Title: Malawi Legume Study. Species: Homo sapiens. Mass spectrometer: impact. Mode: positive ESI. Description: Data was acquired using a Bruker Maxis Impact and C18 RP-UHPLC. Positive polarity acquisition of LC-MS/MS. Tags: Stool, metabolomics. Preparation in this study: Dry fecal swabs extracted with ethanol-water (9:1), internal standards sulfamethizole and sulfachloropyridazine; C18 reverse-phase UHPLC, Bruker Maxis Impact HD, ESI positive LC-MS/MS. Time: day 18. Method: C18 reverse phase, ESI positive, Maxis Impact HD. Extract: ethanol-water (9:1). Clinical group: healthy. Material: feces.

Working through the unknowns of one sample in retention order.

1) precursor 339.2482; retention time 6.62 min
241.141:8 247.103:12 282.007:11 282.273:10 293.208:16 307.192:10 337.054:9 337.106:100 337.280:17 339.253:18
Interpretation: Ion formula probably C18H36NaO4+. This scan alone may not settle the call. Some main peaks are unassigned, so the spectrum may be mixed.

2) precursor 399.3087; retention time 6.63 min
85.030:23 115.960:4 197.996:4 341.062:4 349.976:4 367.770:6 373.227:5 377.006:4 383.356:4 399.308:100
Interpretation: Ion formula probably C21H44NaO5+. Another ion of the same compound would help confirm this.

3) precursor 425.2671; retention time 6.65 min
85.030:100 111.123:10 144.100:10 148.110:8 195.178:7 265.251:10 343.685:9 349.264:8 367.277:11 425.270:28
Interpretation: Ion formula probably C27H37O4+. This scan alone may not settle the call. Some main peaks are unassigned, so the spectrum may be mixed.

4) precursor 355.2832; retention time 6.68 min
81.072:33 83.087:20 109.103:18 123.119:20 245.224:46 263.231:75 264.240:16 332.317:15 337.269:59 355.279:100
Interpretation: No formula scored well. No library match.

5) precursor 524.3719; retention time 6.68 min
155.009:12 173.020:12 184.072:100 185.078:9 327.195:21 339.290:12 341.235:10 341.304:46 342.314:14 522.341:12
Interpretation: The ion is C26H55NO7P+.

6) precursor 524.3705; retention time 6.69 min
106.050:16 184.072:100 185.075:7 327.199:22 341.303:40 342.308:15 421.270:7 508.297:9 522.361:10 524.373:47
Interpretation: The ion is C26H55NO7P+. This scan alone may not settle the call.

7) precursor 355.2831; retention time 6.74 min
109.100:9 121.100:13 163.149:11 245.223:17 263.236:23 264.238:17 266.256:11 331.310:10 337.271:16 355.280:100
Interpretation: Mass differences fit H2O to 337.271. Small ions: 163.149 C12H19+. No formula scored well. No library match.

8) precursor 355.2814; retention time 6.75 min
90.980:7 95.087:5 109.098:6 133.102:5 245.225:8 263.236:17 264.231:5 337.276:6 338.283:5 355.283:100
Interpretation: The ion is C21H39O4+. This scan alone may not settle the call.

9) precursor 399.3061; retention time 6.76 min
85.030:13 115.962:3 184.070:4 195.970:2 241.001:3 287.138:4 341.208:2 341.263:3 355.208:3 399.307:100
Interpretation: Ion formula probably C21H44NaO5+. Another ion of the same compound would help confirm this.

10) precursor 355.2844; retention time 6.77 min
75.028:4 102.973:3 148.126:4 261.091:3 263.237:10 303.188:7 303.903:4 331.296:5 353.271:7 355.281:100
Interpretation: A weak lead: MG 18:2, C21H38O4, [M+H]+.

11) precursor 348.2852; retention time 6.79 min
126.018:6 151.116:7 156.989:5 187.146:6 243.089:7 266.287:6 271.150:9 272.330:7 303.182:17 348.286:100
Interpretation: The ion is C20H39NNaO2+. Another ion of the same compound would help confirm this.

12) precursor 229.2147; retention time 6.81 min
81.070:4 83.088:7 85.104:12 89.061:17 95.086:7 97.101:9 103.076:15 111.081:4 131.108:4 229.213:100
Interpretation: Small ions: 97.101 C7H13+. No formula scored well. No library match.

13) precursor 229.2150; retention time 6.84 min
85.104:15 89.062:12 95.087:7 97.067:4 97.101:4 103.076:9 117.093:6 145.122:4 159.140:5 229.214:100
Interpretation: Small ions: 97.101 C7H13+. No formula scored well. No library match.

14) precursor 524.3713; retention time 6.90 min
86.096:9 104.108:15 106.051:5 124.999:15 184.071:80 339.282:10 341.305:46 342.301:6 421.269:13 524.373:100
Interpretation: The ion is C26H55NO7P+.

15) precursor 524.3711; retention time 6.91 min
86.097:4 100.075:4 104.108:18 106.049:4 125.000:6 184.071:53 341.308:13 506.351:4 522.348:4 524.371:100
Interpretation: The ion is C26H55NO7P+.
